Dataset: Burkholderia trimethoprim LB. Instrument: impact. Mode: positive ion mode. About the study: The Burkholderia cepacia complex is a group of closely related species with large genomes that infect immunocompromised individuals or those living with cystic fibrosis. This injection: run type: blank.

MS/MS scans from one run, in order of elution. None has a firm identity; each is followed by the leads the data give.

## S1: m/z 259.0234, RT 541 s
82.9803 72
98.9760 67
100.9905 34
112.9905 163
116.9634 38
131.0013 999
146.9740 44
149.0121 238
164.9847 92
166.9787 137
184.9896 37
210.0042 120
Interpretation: Reads as metal adduct ion. (p = 0.82)

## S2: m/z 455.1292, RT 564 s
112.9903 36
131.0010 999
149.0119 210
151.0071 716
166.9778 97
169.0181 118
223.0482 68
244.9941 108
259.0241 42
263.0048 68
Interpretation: Candidate ion formulas, none certain: C23H24ClN4O2S+ (score 0.21, explains 100%).

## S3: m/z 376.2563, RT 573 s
125.0710 37 C6H9N2O+
126.0554 51 C6H8NO2+
191.1189 23 C11H15N2O+
208.1449 78 C11H18N3O+
209.1287 225 C11H17N2O2+
218.1285 105 C12H16N3O+
219.1127 34 C12H15N2O2+
275.1757 116 C16H23N2O2+ (piece *c1cc(NC(=O)C(C)(C)C)cc(NC(=O)C(C)(C)C)c1)
292.2026 231 C16H26N3O2+ (piece *Nc1cc(NC(=O)C(C)(C)C)cc(NC(=O)C(C)(C)C)c1)
293.1905 112
302.1867 194 C17H24N3O2+ loss of C4H10O
303.1895 43
376.2603 999 precursor
Interpretation: [M+H]+ of C21H33N3O3, probably CC(C)(C)C(=O)Nc1cc(NC(=O)C(C)(C)C)cc(NC(=O)C(C)(C)C)c1. Class: Benzene and substituted derivatives. (p = 0.71).
Possible structures for C21H33N3O3 [M+H]+ (probability): CC(C)(C)C(=O)Nc1cc(NC(=O)C(C)(C)C)cc(NC(=O)C(C)(C)C)c1: 71%; not listed: 29%

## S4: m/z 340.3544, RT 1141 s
88.0751 154 C4H10NO+
102.0906 108 C5H12NO+
116.1070 46 C6H14NO+
340.3570 999 precursor
Interpretation: [M+H]+ of C22H45NO; a weak lead is Docosanamide, CCCCCCCCCCCCCCCCCCCCCC(N)=O or something close to it. (p = 0.69).
Possible structures for C22H45NO [M+H]+ (probability): Docosanamide, CCCCCCCCCCCCCCCCCCCCCC(N)=O: 69%; amylamine-C17:0, CCCCCCCCCCCCCCCCC(=O)NCCCCC: 3%; not listed: 28%

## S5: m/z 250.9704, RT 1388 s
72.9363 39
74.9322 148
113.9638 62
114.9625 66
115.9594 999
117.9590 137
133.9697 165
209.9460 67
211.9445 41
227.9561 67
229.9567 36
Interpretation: Reads as inorganic or metal-containing ion. (p = 0.80)

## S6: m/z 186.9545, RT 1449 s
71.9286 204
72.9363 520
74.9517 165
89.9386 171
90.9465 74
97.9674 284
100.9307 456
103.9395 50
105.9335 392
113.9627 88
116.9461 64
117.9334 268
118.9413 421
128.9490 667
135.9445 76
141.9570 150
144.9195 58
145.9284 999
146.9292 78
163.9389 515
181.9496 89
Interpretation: Reads as inorganic or metal-containing ion. (p = 0.80)
